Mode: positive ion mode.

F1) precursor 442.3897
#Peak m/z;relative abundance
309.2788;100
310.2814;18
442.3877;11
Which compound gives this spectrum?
Best ion formula, uncertain: C26H52NO4+. A better scan would help confirm this. (p = 0.87). RT = 8.8 min.
Peaks:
m/z 442.3877 C26H52NO4+ (precursor)
m/z 309.2788 C20H37O2+ (C6H15NO2 lost)

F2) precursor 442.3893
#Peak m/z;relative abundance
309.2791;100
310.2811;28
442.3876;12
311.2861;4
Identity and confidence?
Best ion formula, uncertain: C26H52NO4+. A better scan would help confirm this. (p = 0.87). RT = 8.8 min.
Peaks:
m/z 442.3876 C26H52NO4+ (precursor)
m/z 309.2791 C20H37O2+ (C6H15NO2 lost)

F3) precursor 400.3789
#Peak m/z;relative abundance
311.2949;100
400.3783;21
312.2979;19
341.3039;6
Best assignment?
[M]+ of C24H50NO3; a weak lead is 2-hydroxyethyl-dimethyl-(2-octadecanoyloxyethyl)azanium, CCCCCCCCCCCCCCCCCC(=O)OCC[N+](C)(C)CCO or something close to it. (p = 0.59). RT = 9.1 min.
Structure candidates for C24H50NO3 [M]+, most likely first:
0.59 2-hydroxyethyl-dimethyl-(2-octadecanoyloxyethyl)azanium, CCCCCCCCCCCCCCCCCC(=O)OCC[N+](C)(C)CCO
0.41 none of these
Peaks:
m/z 400.3783 C24H50NO3+ (precursor)
m/z 341.3039 C21H41O3+ (C3H9N lost)
m/z 311.2949 C20H39O2+ (C4H11NO lost)

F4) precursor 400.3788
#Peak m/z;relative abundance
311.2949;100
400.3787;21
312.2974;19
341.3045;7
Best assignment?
[M]+ of C24H50NO3; a weak lead is 2-hydroxyethyl-dimethyl-(2-octadecanoyloxyethyl)azanium, CCCCCCCCCCCCCCCCCC(=O)OCC[N+](C)(C)CCO or something close to it. (p = 0.59). RT = 9.1 min.
Structure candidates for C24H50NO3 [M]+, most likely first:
0.59 2-hydroxyethyl-dimethyl-(2-octadecanoyloxyethyl)azanium, CCCCCCCCCCCCCCCCCC(=O)OCC[N+](C)(C)CCO
0.41 none of these
Peaks:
m/z 400.3787 C24H50NO3+ (precursor)
m/z 341.3045 C21H41O3+ (C3H9N lost)
m/z 311.2949 C20H39O2+ (C4H11NO lost)

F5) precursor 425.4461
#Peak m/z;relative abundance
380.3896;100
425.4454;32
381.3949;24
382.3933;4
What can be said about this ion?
[M+H]+ of C27H56N2O; a weak lead is N-[3-(dimethylamino)propyl]docosanamide, CCCCCCCCCCCCCCCCCCCCCC(=O)NCCCN(C)C or something close to it. Class: Fatty Acyls. (p = 0.62). RT = 10.3 min.
Structure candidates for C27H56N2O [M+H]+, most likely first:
0.62 N-[3-(dimethylamino)propyl]docosanamide, CCCCCCCCCCCCCCCCCCCCCC(=O)NCCCN(C)C
0.38 none of these
Peaks:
m/z 425.4454 C27H57N2O+ (precursor)
m/z 380.3896 C25H50NO+ (C2H7N lost)

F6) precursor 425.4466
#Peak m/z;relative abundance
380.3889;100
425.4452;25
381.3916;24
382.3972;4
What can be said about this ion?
[M+H]+ of C27H56N2O; a weak lead is N-[3-(dimethylamino)propyl]docosanamide, CCCCCCCCCCCCCCCCCCCCCC(=O)NCCCN(C)C or something close to it. (p = 0.62). RT = 10.4 min.
Structure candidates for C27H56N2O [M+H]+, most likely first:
0.62 N-[3-(dimethylamino)propyl]docosanamide, CCCCCCCCCCCCCCCCCCCCCC(=O)NCCCN(C)C
0.38 none of these
Peaks:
m/z 425.4452 C27H57N2O+ (precursor)
m/z 380.3889 C25H50NO+ (C2H7N lost)

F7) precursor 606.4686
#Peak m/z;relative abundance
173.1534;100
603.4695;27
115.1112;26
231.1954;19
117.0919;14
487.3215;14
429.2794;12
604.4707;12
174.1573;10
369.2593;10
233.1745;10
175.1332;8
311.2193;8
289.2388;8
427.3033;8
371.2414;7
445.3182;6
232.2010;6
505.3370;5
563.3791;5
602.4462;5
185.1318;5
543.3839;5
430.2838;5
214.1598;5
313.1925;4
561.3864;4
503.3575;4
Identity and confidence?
Formula candidates: C36H64NO6+, score 0.11. RT = 11.3 min

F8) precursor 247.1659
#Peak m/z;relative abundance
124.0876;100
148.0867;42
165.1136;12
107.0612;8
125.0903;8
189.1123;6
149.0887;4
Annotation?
Best ion formula, uncertain: C12H19N6+. (p = 0.74). RT = 14.2 min.
Peaks:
m/z 189.1123 C10H13N4+ (C2H6N2 lost)
m/z 165.1136 C8H13N4+ (C4H6N2 lost)
m/z 148.0867 C8H10N3+ (C4H9N3 lost)
m/z 124.0876 C6H10N3+ (C6H9N3 lost)
m/z 107.0612 C6H7N2+ (C6H12N4 lost)

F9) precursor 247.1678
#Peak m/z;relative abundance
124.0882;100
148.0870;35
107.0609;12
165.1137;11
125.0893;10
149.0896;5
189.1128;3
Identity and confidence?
Best ion formula, uncertain: C12H19N6+. (p = 0.74). RT = 14.3 min.
Peaks:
m/z 165.1137 C8H13N4+ (C4H6N2 lost)
m/z 148.0870 C8H10N3+ (C4H9N3 lost)
m/z 124.0882 C6H10N3+ (C6H9N3 lost)
m/z 107.0609 C6H7N2+ (C6H12N4 lost)

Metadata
Source given for the study: Homo sapiens
MS platform: maXis
Run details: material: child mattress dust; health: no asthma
Project: Mattress Dust
